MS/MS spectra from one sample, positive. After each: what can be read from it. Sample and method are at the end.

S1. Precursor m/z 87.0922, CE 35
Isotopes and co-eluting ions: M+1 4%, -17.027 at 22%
strong (>30%): 70.066 [C4H8N+ (loss of NH3)]
medium (5-30%): 87.092 [C4H11N2+ (precursor)]
weak (<5%): 53.039 58.066
Result: Ion C4H11N2+, likely [M+H]+ of C4H10N2; structure open. tR 18.1 min.

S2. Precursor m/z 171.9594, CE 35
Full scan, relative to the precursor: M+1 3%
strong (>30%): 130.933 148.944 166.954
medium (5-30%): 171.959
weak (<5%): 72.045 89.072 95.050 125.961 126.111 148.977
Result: Likely inorganic or metal-containing ion. tR 18.1 min.

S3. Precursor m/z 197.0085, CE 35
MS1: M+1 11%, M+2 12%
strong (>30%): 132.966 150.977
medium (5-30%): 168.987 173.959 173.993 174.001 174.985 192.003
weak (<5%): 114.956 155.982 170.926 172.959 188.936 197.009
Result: Likely inorganic or metal-containing ion. tR 18.1 min.

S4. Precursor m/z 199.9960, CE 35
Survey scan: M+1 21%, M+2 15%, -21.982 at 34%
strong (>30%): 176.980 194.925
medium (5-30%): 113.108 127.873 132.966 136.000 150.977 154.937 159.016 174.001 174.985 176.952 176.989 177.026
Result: Likely inorganic or metal-containing ion. tR 18.1 min.

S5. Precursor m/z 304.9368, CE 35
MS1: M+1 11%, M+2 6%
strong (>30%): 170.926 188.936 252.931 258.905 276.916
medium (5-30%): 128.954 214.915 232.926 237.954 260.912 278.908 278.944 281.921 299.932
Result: Likely inorganic or metal-containing ion. tR 18.1 min.

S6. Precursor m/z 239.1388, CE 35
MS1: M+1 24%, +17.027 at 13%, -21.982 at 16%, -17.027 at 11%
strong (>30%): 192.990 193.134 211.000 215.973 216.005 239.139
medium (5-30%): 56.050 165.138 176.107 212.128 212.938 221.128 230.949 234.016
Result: Ion formula probably C12H19N2O3+. tR 18.1 min.

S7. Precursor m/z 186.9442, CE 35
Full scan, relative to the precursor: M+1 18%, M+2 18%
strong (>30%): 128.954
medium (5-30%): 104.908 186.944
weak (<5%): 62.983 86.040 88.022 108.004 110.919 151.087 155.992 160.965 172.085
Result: Likely inorganic or metal-containing ion. tR 18.2 min.

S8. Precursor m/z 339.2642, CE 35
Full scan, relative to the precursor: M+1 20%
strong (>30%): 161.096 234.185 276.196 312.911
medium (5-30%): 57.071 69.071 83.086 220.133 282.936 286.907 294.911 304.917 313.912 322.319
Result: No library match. No formula scored well. Fragments with one fitting formula: 161.096 C11H13O+, 83.086 C6H11+. tR 18.2 min.

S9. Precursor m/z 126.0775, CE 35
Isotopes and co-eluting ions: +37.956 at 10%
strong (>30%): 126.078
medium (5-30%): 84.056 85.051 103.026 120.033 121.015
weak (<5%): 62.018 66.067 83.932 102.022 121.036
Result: Ion formula C4H8N5+; adduct and structure open. tR 18.2 min.

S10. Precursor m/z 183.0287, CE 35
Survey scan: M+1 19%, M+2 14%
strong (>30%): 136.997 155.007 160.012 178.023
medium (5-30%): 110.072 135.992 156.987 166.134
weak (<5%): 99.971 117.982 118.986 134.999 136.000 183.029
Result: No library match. No formula scored well. tR 18.2 min.

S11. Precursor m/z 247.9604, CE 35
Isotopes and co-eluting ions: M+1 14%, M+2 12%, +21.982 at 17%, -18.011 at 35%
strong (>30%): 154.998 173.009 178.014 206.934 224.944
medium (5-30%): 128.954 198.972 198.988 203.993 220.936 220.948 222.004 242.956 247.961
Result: Likely inorganic or metal-containing ion. tR 18.2 min.

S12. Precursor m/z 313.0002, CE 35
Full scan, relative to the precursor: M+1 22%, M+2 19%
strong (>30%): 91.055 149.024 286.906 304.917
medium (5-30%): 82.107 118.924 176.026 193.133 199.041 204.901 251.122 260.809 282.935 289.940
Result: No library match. No formula scored well. Fragments with one fitting formula: 149.024 C8H5O3+, 91.055 C7H7+. Commonly read as 149.024 (phthalate), 91.055 (benzyl or tropylium), though other structures fit. tR 18.2 min.

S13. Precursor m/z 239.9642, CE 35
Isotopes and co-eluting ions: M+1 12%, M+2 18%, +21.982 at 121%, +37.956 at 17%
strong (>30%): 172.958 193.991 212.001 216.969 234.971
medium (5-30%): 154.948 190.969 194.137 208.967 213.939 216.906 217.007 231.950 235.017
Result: Likely inorganic or metal-containing ion. tR 18.2 min.

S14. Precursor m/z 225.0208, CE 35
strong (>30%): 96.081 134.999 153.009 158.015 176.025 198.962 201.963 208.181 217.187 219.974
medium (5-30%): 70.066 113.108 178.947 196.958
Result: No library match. No formula scored well. The spectrum may be mixed. tR 18.3 min.

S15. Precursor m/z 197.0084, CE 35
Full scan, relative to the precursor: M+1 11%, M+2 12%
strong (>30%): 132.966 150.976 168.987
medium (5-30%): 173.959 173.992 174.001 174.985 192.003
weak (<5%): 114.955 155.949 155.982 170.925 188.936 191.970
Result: Likely inorganic or metal-containing ion. tR 18.3 min.

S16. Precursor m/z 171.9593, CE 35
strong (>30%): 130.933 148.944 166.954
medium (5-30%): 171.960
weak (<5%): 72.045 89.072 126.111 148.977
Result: Likely inorganic or metal-containing ion. tR 18.3 min.

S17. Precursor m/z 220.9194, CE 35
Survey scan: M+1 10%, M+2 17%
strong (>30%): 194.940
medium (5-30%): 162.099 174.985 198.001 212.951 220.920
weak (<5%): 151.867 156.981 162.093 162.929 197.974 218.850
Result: Likely inorganic or metal-containing ion. tR 18.3 min.

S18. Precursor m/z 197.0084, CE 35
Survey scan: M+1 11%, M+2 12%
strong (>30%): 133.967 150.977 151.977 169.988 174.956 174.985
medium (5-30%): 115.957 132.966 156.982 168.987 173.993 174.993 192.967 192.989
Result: Likely inorganic or metal-containing ion. tR 18.3 min.

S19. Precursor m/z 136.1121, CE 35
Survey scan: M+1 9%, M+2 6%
strong (>30%): 136.112 [C9H14N+ (precursor)]
weak (<5%): 62.982 121.089 [C8H11N+•]
Result: Ion formula C9H14N+; adduct and structure open. This scan alone may not settle the call. tR 18.3 min.

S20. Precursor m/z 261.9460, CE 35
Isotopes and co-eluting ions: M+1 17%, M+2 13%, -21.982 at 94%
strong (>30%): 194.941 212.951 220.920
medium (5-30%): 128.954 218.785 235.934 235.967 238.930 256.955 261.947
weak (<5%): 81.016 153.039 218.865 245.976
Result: Likely inorganic or metal-containing ion. tR 18.3 min.

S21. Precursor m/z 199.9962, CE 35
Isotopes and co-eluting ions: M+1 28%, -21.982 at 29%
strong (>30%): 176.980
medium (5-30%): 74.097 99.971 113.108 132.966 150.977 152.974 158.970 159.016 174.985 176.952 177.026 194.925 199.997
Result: Likely inorganic or metal-containing ion. tR 18.3 min.

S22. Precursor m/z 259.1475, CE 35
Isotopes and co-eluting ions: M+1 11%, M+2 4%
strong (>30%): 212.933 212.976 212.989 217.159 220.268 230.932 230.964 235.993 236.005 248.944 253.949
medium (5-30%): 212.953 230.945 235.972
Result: Likely inorganic or metal-containing ion. This scan alone may not settle the call. tR 18.4 min.

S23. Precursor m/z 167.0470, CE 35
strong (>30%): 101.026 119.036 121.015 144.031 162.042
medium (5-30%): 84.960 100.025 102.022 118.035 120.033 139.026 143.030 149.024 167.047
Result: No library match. No formula scored well. The spectrum may be mixed. tR 18.4 min.

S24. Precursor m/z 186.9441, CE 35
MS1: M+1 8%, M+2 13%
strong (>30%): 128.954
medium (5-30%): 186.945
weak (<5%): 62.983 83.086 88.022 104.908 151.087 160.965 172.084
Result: Likely inorganic or metal-containing ion. tR 18.4 min.

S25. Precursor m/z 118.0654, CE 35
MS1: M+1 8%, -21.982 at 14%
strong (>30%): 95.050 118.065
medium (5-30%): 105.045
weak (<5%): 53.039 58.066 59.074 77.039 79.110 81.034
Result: Ion formula probably C8H8N+. tR 18.4 min.

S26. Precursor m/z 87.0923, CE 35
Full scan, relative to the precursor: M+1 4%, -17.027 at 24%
strong (>30%): 70.066 [C4H8N+ (loss of NH3)]
medium (5-30%): 87.092 [C4H11N2+ (precursor)]
weak (<5%): 53.039 58.066
Result: Ion C4H11N2+, likely [M+H]+ of C4H10N2; structure open. tR 18.4 min.
Ranked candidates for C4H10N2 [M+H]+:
- 2-methylprop-1-ene-1,1-diamine, CC(C)=C(N)N: 0.11
- 1-imino-2-methylpropan-2-amine, CC(C)(N)C=N: 0.04
- but-3-ene-1,1-diamine, C=CCC(N)N: 0.04
- 2-(methylideneamino)propan-2-amine, C=NC(C)(C)N: 0.04
- pyrrolidin-3-amine, NC1CCNC1: 0.03
- not listed: 0.74

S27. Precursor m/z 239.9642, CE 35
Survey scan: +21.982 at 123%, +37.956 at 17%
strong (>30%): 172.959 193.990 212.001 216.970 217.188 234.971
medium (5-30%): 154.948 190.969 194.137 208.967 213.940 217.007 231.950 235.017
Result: Likely inorganic or metal-containing ion. tR 18.4 min.

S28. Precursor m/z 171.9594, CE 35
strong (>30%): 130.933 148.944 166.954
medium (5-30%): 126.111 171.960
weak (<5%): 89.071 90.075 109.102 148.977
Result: Likely inorganic or metal-containing ion. tR 18.5 min.

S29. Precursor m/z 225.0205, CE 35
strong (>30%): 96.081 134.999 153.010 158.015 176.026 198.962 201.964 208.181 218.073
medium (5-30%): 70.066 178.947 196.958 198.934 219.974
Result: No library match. No formula scored well. The spectrum may be mixed. tR 18.5 min.

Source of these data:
Acquired on: Q Exactive
Sample: treatment: 13C7,15N-labelled homarine; dose: 90 nM; setting: Puget Sound seawater, 8 m depth, summer; method: HILIC positive mode DDA; time: 6 hours; material: marine particulate matter on filter; latitude and longitude as deposited: 48.15 N, 123.01 W
Title: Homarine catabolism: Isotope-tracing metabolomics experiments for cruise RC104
